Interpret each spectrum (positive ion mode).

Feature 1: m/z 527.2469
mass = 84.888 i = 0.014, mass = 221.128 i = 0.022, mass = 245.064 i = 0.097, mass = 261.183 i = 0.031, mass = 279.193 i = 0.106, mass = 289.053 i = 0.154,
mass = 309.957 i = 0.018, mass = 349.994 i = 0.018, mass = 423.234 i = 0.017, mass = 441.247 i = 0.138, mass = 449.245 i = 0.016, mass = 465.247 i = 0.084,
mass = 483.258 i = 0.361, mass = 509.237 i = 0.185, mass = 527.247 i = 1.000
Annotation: Ion C24H40NaO11+, likely [M+Na]+ of C24H40O11; structure open. Eluted at 3.2 min.
Fragment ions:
  m/z 527.247 C24H40NaO11+ (precursor)
  m/z 509.237 C24H38NaO10+ (H2O lost)
  m/z 483.258 C23H40NaO9+ (CO2 lost)
  m/z 465.247 C23H38NaO8+ (CH2O3 lost)
  m/z 441.247 C21H38NaO8+ (C3H2O3 lost)
  m/z 423.234 C21H36NaO7+ (C3H4O4 lost)
  m/z 289.053 C9H14NaO9+
  m/z 279.193 C15H28NaO3+
  m/z 261.183 C15H26NaO2+
  m/z 245.064 C8H14NaO7+

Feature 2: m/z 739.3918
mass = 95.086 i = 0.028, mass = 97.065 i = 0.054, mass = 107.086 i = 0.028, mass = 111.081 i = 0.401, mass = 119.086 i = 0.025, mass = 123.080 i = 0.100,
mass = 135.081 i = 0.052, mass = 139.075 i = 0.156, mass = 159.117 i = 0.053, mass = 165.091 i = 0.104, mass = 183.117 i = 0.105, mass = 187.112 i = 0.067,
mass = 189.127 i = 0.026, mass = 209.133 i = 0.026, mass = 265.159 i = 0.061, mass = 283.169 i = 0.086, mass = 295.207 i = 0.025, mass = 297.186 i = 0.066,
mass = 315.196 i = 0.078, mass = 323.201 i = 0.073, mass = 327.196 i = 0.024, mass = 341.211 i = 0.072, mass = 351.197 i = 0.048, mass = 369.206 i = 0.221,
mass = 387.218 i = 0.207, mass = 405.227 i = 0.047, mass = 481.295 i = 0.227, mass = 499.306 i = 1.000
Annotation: Ion C38H59O14+, likely [M+H]+ of C38H58O14; structure open. Class: Steroids and steroid derivatives. Eluted at 3.2 min.
Fragment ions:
  m/z 499.306 C30H43O6+
  m/z 481.295 C30H41O5+
  m/z 405.227 C23H33O6+
  m/z 387.218 C23H31O5+
  m/z 369.206 C23H29O4+
  m/z 351.197 C23H27O3+
  m/z 341.211 C22H29O3+
  m/z 323.201 C22H27O2+
  m/z 315.196 C20H27O3+
  m/z 297.186 C20H25O2+
  m/z 283.169 C19H23O2+
  m/z 265.159 C19H21O+
  m/z 187.112 C13H15O+
  m/z 183.117 C14H15+
  m/z 165.091 C10H13O2+
  m/z 159.117 C12H15+
  m/z 139.075 C8H11O2+
  m/z 135.081 C9H11O+
  m/z 123.080 C8H11O+
  m/z 111.081 C7H11O+
  m/z 97.065 C6H9O+
Structure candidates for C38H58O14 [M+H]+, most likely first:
  CC(=O)OC(C)(C)C=CC(=O)C(C)(O)C1C(O)CC2(C)C3C(O)C=C4C(CC(OC5OC(CO)C(O)C(O)C5O)C(O)C4(C)C)C3(C)C(=O)CC12C (in silico), p=15%
  not listed, p=85%

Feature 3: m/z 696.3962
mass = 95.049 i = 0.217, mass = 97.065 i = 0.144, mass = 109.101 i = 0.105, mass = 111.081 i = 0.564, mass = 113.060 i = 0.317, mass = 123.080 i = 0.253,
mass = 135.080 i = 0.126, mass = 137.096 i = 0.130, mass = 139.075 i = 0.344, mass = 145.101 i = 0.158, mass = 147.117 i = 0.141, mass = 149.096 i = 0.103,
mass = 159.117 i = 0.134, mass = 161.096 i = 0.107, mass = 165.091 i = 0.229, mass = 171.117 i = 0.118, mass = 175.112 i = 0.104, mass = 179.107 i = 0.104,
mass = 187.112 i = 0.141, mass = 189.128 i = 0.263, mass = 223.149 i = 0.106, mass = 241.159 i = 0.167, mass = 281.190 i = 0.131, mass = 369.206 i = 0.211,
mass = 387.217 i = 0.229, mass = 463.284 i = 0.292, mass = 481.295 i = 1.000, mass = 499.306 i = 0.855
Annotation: Ion C36H58NO12+, likely [M+NH4]+ of C36H54O12; structure open. Class: Steroids and steroid derivatives. Eluted at 3.2 min.
Fragment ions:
  m/z 499.306 C30H43O6+ (C6H15NO6 lost)
  m/z 387.217 C23H31O5+
  m/z 369.206 C23H29O4+
  m/z 281.190 C20H25O+
  m/z 241.159 C17H21O+
  m/z 223.149 C17H19+
  m/z 189.128 C13H17O+
  m/z 187.112 C13H15O+
  m/z 179.107 C11H15O2+
  m/z 175.112 C12H15O+
  m/z 171.117 C13H15+
  m/z 165.091 C10H13O2+
  m/z 161.096 C11H13O+
  m/z 159.117 C12H15+
  m/z 149.096 C10H13O+
  m/z 147.117 C11H15+
  m/z 145.101 C11H13+
  m/z 139.075 C8H11O2+
  m/z 137.096 C9H13O+
  m/z 135.080 C9H11O+
  m/z 123.080 C8H11O+
  m/z 113.060 C6H9O2+
  m/z 111.081 C7H11O+
  m/z 109.101 C8H13+
  m/z 97.065 C6H9O+
  m/z 95.049 C6H7O+
Structure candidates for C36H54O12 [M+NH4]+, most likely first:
  arvenin III, CC(C)(O)C=CC(=O)C(C)(O)C1C(O)CC2(C)C3CC=C4C(CC(OC5OC(CO)C(O)C(O)C5O)C(=O)C4(C)C)C3(C)C(=O)CC12C, p=12%
  not listed, p=88%

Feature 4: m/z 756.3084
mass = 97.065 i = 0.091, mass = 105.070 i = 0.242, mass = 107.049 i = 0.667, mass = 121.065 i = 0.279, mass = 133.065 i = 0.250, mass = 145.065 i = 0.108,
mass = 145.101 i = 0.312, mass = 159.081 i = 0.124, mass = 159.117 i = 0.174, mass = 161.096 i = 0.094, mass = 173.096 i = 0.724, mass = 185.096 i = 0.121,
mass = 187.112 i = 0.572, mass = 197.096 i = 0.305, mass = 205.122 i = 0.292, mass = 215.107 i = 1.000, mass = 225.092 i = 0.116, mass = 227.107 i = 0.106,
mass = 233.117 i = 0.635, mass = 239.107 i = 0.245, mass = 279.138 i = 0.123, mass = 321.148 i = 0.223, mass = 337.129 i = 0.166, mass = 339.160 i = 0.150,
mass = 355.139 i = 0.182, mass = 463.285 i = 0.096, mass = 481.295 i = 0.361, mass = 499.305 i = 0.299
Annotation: Formula candidates: C35H50NO17+ (100% of fragment height). If right, neutral C35H46O17, [M+NH4]+. Assuming C35H50NO17+: peaks explained: 499.305 C30H43O6+, 481.295 C30H41O5+, 463.285 C30H39O4+, 355.139 C17H23O8+, 339.160 C21H23O4+, 337.129 C17H21O7+, 321.148 C21H21O3+, 279.138 C19H19O2+, 239.107 C16H15O2+, 233.117 C14H17O3+, 227.107 C15H15O2+, 225.092 C15H13O2+, 215.107 C14H15O2+, 205.122 C13H17O2+, 197.096 C14H13O+, 187.112 C13H15O+, 185.096 C13H13O+, 173.096 C12H13O+, 161.096 C11H13O+, 159.117 C12H15+, 159.081 C11H11O+, 145.101 C11H13+, 145.065 C10H9O+, 133.065 C9H9O+, 121.065 C8H9O+, 107.049 C7H7O+, 105.070 C8H9+, 97.065 C6H9O+. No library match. Eluted at 3.4 min.

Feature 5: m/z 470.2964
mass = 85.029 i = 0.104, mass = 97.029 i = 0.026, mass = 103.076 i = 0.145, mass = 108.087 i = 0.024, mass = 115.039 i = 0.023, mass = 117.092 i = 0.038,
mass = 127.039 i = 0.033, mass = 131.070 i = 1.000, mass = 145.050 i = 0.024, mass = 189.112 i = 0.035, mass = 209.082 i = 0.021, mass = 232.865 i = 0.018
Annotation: Ion C21H44NO10+, likely [M+NH4]+ of C21H40O10; structure open. Class: Fatty Acyls. A better scan would help confirm this. Eluted at 3.6 min.
Fragment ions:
  m/z 131.070 C6H11O3+
  m/z 103.076 C5H11O2+
  m/z 85.029 C4H5O2+

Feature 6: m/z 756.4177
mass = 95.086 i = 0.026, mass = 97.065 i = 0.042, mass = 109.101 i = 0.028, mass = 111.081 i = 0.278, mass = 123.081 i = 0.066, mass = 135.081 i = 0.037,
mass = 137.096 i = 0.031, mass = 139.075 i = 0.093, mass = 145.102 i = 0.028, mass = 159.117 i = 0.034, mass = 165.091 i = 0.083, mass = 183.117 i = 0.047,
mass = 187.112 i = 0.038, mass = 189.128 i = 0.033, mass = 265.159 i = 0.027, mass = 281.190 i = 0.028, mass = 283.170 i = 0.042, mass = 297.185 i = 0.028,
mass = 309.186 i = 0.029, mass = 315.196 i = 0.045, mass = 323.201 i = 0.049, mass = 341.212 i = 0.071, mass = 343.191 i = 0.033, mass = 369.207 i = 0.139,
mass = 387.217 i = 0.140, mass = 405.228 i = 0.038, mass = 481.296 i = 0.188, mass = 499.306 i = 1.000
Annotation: Ion C38H62NO14+, likely [M+NH4]+ of C38H58O14; structure open. Class: Steroids and steroid derivatives. Eluted at 3.2 min.
Fragment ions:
  m/z 499.306 C30H43O6+
  m/z 387.217 C23H31O5+
  m/z 369.207 C23H29O4+
  m/z 341.212 C22H29O3+
  m/z 323.201 C22H27O2+
  m/z 315.196 C20H27O3+
  m/z 283.170 C19H23O2+
  m/z 183.117 C14H15+
  m/z 165.091 C10H13O2+
  m/z 139.075 C8H11O2+
  m/z 123.081 C8H11O+
  m/z 111.081 C7H11O+
  m/z 97.065 C6H9O+
Structure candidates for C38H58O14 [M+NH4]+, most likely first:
  CC(=O)OC(C)(C)C=CC(=O)C(C)(O)C1C(O)CC2(C)C3C(O)C=C4C(CC(OC5OC(CO)C(O)C(O)C5O)C(O)C4(C)C)C3(C)C(=O)CC12C (in silico), p=10%
  not listed, p=90%

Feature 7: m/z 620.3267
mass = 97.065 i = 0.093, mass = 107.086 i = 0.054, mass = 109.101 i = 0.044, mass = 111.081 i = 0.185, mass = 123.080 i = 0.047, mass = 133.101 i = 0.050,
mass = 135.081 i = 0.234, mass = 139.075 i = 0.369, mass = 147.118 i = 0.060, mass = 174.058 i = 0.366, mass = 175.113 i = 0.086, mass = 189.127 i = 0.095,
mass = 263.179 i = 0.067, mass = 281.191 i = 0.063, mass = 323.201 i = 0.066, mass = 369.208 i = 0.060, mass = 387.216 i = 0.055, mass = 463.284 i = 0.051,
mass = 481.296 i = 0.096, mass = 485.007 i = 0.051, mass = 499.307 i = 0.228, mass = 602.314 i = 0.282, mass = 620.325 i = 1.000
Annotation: Mass differences fit H2O to 602.314. Small ions: 147.118 C11H15+, 135.081 C9H11O+, 133.101 C10H13+, 111.081 C7H11O+, 109.101 C8H13+, 107.086 C8H11+, 97.065 C6H9O+. No confident formula. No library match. Eluted at 3.2 min.

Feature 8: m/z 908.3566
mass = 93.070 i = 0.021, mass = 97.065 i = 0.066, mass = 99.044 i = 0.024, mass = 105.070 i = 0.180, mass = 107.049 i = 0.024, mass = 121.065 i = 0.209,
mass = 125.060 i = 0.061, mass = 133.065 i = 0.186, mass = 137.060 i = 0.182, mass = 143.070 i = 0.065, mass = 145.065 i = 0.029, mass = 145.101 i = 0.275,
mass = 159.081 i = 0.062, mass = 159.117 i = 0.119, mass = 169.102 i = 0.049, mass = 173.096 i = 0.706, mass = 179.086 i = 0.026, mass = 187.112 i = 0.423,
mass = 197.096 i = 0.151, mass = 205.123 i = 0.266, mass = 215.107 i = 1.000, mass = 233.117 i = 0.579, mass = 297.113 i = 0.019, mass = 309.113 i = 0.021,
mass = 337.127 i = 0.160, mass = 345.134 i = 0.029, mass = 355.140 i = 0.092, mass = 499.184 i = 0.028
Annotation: Small ions: 159.117 C12H15+, 145.101 C11H13+, 121.065 C8H9O+, 105.070 C8H9+, 97.065 C6H9O+. No confident formula. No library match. Eluted at 3.1 min.

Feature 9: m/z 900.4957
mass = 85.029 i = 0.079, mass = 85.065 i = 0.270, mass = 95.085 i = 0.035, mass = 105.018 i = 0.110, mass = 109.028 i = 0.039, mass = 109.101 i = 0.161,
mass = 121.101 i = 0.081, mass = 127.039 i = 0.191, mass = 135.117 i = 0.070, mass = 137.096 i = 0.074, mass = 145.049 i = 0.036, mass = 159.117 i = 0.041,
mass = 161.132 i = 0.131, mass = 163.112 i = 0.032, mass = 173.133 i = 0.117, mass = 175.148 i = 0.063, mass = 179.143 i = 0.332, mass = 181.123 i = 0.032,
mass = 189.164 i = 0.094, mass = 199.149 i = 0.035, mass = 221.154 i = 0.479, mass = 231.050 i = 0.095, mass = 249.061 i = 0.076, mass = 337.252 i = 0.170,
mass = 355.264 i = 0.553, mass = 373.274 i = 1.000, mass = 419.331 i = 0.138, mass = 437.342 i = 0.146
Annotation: Ion C45H74NO17+, likely [M+NH4]+ of C45H70O17; structure open. Eluted at 3.3 min.
Fragment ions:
  m/z 437.342 C30H45O2+
  m/z 419.331 C30H43O+
  m/z 373.274 C24H37O3+
  m/z 355.264 C24H35O2+
  m/z 337.252 C24H33O+
  m/z 249.061 C9H13O8+
  m/z 231.050 C9H11O7+
  m/z 221.154 C14H21O2+
  m/z 189.164 C14H21+
  m/z 179.143 C12H19O+
  m/z 175.148 C13H19+
  m/z 173.133 C13H17+
  m/z 161.132 C12H17+
  m/z 159.117 C12H15+
  m/z 137.096 C9H13O+
  m/z 135.117 C10H15+
  m/z 127.039 C6H7O3+
  m/z 121.101 C9H13+
  m/z 109.101 C8H13+
  m/z 105.018 C3H5O4+
  m/z 85.065 C5H9O+
  m/z 85.029 C4H5O2+

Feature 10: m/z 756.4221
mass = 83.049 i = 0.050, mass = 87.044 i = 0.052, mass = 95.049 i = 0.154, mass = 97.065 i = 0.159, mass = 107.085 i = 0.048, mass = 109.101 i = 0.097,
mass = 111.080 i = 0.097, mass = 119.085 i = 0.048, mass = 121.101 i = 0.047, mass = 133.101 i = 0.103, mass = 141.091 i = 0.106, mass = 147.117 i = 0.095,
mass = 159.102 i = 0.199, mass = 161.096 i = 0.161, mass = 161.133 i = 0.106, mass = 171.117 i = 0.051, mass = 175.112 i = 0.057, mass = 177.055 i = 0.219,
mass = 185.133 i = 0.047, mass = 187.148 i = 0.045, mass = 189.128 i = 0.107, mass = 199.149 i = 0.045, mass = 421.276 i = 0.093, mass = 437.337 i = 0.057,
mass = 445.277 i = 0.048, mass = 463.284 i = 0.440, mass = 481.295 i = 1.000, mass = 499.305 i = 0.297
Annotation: Ion C38H62NO14+, likely [M+NH4]+ of C38H58O14; structure open. Class: Steroids and steroid derivatives. Eluted at 3.7 min.
Fragment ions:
  m/z 499.305 C30H43O6+
  m/z 199.149 C15H19+
  m/z 189.128 C13H17O+
  m/z 187.148 C14H19+
  m/z 185.133 C14H17+
  m/z 177.055 C10H9O3+
  m/z 175.112 C12H15O+
  m/z 171.117 C13H15+
  m/z 161.133 C12H17+
  m/z 161.096 C11H13O+
  m/z 159.102 C8H15O3+
  m/z 147.117 C11H15+
  m/z 141.091 C8H13O2+
  m/z 133.101 C10H13+
  m/z 121.101 C9H13+
  m/z 119.085 C9H11+
  m/z 111.080 C7H11O+
  m/z 109.101 C8H13+
  m/z 107.085 C8H11+
  m/z 97.065 C6H9O+
  m/z 95.049 C6H7O+
  m/z 87.044 C4H7O2+
  m/z 83.049 C5H7O+

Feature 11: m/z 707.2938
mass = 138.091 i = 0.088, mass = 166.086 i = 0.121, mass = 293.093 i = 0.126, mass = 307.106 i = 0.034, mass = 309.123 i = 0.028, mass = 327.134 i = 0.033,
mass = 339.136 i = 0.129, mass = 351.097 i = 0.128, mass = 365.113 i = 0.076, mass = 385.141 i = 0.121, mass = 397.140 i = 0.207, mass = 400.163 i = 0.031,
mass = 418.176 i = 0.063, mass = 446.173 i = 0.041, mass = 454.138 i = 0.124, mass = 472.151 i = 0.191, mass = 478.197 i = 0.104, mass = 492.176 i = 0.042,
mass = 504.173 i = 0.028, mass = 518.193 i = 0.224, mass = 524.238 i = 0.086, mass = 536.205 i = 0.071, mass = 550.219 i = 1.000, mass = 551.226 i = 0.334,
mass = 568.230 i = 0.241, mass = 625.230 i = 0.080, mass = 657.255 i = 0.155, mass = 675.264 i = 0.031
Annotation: Ion C36H43N4O11+, likely [M+H]+ of C36H42N4O11; structure open. Eluted at 3.2 min.
Fragment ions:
  m/z 657.255 C35H37N4O9+ (CH6O2 lost)
  m/z 625.230 C34H33N4O8+ (C2H10O3 lost)
  m/z 550.219 C29H32N3O8+ (C7H11NO3 lost)
  m/z 524.238 C28H34N3O7+ (C8H9NO4 lost)
  m/z 518.193 C28H28N3O7+ (C8H15NO4 lost)
  m/z 492.176 C26H26N3O7+
  m/z 478.197 C26H28N3O6+
  m/z 472.151 C26H22N3O6+
  m/z 454.138 C26H20N3O5+
  m/z 418.176 C24H24N3O4+
  m/z 397.140 C21H21N2O6+
  m/z 385.141 C20H21N2O6+
  m/z 365.113 C20H17N2O5+
  m/z 351.097 C19H15N2O5+
  m/z 339.136 C19H19N2O4+
  m/z 166.086 C9H12NO2+
  m/z 138.091 C8H12NO+

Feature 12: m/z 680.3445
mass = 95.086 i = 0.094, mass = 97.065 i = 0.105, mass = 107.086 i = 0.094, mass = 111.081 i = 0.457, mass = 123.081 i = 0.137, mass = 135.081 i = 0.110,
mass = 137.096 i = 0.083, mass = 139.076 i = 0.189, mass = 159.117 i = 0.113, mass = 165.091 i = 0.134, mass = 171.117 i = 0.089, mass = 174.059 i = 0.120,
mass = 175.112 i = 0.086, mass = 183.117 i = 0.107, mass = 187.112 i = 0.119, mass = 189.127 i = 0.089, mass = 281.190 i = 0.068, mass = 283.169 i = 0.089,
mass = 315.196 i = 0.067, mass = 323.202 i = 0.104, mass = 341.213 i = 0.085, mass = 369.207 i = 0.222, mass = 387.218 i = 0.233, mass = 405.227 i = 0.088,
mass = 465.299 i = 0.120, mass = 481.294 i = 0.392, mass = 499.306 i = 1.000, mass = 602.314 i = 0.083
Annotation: Small ions: 171.117 C13H15+, 159.117 C12H15+, 135.081 C9H11O+, 123.081 C8H11O+, 111.081 C7H11O+, 107.086 C8H11+, 97.065 C6H9O+, 95.086 C7H11+. Formula candidates: C38H50NO10+ (96% of fragment height). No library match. Eluted at 3.4 min.

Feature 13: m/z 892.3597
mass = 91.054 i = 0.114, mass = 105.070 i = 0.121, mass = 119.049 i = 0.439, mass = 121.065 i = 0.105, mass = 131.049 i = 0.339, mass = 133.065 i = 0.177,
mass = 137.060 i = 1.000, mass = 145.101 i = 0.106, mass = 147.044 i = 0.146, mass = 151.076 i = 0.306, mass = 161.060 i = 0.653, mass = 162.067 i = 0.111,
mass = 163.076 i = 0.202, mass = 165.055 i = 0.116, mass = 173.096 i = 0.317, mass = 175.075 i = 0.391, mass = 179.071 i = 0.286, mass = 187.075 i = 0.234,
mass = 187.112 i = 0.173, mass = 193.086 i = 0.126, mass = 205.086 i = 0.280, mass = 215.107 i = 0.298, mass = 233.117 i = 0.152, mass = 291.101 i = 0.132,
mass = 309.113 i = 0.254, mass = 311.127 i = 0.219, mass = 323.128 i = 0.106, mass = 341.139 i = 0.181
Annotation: Tentative composition C43H58NO19+. A better scan would help confirm this. Eluted at 3.4 min.
Fragment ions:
  m/z 341.139 C20H21O5+
  m/z 323.128 C20H19O4+
  m/z 311.127 C19H19O4+
  m/z 309.113 C19H17O4+
  m/z 291.101 C19H15O3+
  m/z 233.117 C14H17O3+
  m/z 215.107 C14H15O2+
  m/z 205.086 C12H13O3+
  m/z 193.086 C11H13O3+
  m/z 187.112 C13H15O+
  m/z 187.075 C12H11O2+
  m/z 179.071 C10H11O3+
  m/z 175.075 C11H11O2+
  m/z 173.096 C12H13O+
  m/z 165.055 C9H9O3+
  m/z 163.076 C10H11O2+
  m/z 162.067 C10H10O2+•
  m/z 161.060 C10H9O2+
  m/z 151.076 C9H11O2+
  m/z 147.044 C9H7O2+
  m/z 145.101 C11H13+
  m/z 137.060 C8H9O2+
  m/z 133.065 C9H9O+
  m/z 131.049 C9H7O+
  m/z 121.065 C8H9O+
  m/z 119.049 C8H7O+
  m/z 105.070 C8H9+
  m/z 91.054 C7H7+

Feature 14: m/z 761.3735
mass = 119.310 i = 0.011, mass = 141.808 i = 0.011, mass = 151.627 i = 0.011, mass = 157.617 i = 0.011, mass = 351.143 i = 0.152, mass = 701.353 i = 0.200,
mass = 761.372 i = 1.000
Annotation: The ion is C38H58NaO14+. Class: Steroids and steroid derivatives. Eluted at 3.2 min.

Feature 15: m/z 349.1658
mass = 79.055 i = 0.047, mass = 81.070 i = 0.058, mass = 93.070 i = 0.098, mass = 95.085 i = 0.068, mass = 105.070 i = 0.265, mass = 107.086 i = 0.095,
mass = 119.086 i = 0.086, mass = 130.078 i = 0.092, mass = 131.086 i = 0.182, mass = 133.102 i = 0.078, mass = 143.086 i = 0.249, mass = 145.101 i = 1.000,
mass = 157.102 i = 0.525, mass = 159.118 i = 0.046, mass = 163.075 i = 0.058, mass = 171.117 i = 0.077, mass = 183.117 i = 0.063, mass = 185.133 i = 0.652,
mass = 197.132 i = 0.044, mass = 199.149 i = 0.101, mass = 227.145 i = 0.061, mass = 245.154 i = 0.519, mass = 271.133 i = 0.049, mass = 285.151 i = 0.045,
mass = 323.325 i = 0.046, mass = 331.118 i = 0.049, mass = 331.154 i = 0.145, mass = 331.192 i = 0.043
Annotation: Tentative composition C19H25O6+. Eluted at 3.1 min.
Fragment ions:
  m/z 331.154 C19H23O5+ (H2O lost)
  m/z 271.133 C17H19O3+ (C2H6O3 lost)
  m/z 245.154 C16H21O2+ (C3H4O4 lost)
  m/z 199.149 C15H19+ (C4H6O6 lost)
  m/z 197.132 C15H17+ (C4H8O6 lost)
  m/z 185.133 C14H17+ (C5H8O6 lost)
  m/z 183.117 C14H15+ (C5H10O6 lost)
  m/z 171.117 C13H15+ (C6H10O6 lost)
  m/z 163.075 C10H11O2+ (C9H14O4 lost)
  m/z 159.118 C12H15+ (C7H10O6 lost)
  m/z 157.102 C12H13+ (C7H12O6 lost)
  m/z 145.101 C11H13+
  m/z 143.086 C11H11+
  m/z 133.102 C10H13+
  m/z 131.086 C10H11+
  m/z 119.086 C9H11+
  m/z 107.086 C8H11+
  m/z 105.070 C8H9+
  m/z 95.085 C7H11+
  m/z 93.070 C7H9+
  m/z 81.070 C6H9+
  m/z 79.055 C6H7+

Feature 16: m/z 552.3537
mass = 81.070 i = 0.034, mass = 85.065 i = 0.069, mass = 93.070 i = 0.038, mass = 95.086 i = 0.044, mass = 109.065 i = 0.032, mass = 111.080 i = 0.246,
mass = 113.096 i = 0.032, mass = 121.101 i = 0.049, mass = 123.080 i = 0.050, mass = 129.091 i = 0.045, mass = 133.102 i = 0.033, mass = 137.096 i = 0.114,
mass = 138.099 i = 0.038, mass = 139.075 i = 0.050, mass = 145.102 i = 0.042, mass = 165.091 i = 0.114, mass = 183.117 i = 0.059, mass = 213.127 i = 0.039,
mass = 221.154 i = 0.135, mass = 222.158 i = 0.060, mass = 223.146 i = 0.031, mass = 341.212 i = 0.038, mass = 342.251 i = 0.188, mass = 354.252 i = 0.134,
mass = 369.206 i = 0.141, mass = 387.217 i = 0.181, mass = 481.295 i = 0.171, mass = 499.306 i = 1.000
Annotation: Ion C30H50NO8+, likely [M+NH4]+ of C30H46O8; structure open. Class: Steroids and steroid derivatives. Eluted at 3.4 min.
Fragment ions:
  m/z 499.306 C30H43O6+ (2 H2O + NH3 lost)
  m/z 481.295 C30H41O5+ (H9NO3 lost)
  m/z 221.154 C14H21O2+
  m/z 183.117 C14H15+
  m/z 165.091 C10H13O2+
  m/z 145.102 C11H13+
  m/z 139.075 C8H11O2+
  m/z 137.096 C9H13O+
  m/z 129.091 C7H13O2+
  m/z 123.080 C8H11O+
  m/z 121.101 C9H13+
  m/z 111.080 C7H11O+
  m/z 95.086 C7H11+
  m/z 85.065 C5H9O+

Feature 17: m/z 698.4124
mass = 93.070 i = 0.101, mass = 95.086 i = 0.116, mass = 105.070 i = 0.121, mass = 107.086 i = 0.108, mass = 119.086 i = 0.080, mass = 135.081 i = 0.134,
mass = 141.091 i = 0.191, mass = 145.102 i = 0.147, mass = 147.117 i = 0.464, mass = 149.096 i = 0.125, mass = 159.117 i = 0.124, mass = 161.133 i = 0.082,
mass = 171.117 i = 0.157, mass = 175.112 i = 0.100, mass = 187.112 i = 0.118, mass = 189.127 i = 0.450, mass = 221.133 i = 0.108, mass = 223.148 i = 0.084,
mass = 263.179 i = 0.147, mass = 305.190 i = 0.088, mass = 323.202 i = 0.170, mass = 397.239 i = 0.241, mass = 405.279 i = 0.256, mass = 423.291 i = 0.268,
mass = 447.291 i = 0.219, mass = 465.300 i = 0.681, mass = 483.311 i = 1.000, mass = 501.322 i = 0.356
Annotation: The ion is C36H60NO12+. Eluted at 3.3 min.
Fragment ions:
  m/z 501.322 C30H45O6+ (C6H15NO6 lost)
  m/z 323.202 C22H27O2+
  m/z 305.190 C22H25O+
  m/z 263.179 C20H23+
  m/z 223.148 C17H19+
  m/z 221.133 C17H17+
  m/z 189.127 C13H17O+
  m/z 187.112 C13H15O+
  m/z 175.112 C12H15O+
  m/z 171.117 C13H15+
  m/z 161.133 C12H17+
  m/z 159.117 C12H15+
  m/z 149.096 C10H13O+
  m/z 147.117 C11H15+
  m/z 145.102 C11H13+
  m/z 141.091 C8H13O2+
  m/z 135.081 C9H11O+
  m/z 119.086 C9H11+
  m/z 107.086 C8H11+
  m/z 105.070 C8H9+
  m/z 95.086 C7H11+
  m/z 93.070 C7H9+

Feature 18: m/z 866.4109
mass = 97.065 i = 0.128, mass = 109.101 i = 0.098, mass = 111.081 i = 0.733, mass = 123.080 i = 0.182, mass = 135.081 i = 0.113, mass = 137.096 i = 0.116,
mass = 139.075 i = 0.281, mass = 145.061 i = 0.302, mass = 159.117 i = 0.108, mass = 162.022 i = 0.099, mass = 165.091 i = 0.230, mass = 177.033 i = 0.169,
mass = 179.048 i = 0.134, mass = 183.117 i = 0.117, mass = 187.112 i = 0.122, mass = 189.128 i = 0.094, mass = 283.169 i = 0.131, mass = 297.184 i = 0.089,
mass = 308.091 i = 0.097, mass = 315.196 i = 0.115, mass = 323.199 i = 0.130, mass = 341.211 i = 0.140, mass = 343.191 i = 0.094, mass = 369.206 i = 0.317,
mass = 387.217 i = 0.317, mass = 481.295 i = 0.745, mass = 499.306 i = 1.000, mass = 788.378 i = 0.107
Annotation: Tentative composition C42H64N3O14S+. Eluted at 3.5 min.
Fragment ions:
  m/z 788.378 C40H58N3O11S+ (C2H6O3 lost)
  m/z 315.196 C20H27O3+
  m/z 189.128 C13H17O+
  m/z 187.112 C13H15O+
  m/z 183.117 C14H15+
  m/z 165.091 C10H13O2+
  m/z 162.022 C5H8NO3S+
  m/z 159.117 C12H15+
  m/z 145.061 C5H9N2O3+
  m/z 139.075 C8H11O2+
  m/z 137.096 C9H13O+
  m/z 135.081 C9H11O+
  m/z 123.080 C8H11O+
  m/z 111.081 C7H11O+
  m/z 109.101 C8H13+
  m/z 97.065 C6H9O+
Structure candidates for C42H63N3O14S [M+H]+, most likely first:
  CC(=O)OC(C)(C)C(CC(=O)C(C)(O)C1C(O)CC2(C)C3CC=C4C(CC(O)C(=O)C4(C)C)C3(C)C(=O)CC12C)SCC(NC(=O)CCC(N)C(=O)O)C(=O)NCC(=O)O (in silico), p=15%
  not listed, p=85%

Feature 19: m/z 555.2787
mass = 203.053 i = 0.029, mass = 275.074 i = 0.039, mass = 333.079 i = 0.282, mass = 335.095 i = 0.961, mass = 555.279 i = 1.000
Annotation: Ion C26H44NaO11+, likely [M+Na]+ of C26H44O11; structure open. Eluted at 3.1 min.
Fragment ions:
  m/z 555.279 C26H44NaO11+ (precursor)
  m/z 335.095 C11H20NaO10+
  m/z 333.079 C11H18NaO10+
  m/z 275.074 C9H16NaO8+

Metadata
Organism: Cucumis melo
MS platform: q-exactive
Treatment: untreated seeds (control)
Material: stem
Time: 45 days plant
Dataset: Bacterized plants 2 - control and 3610
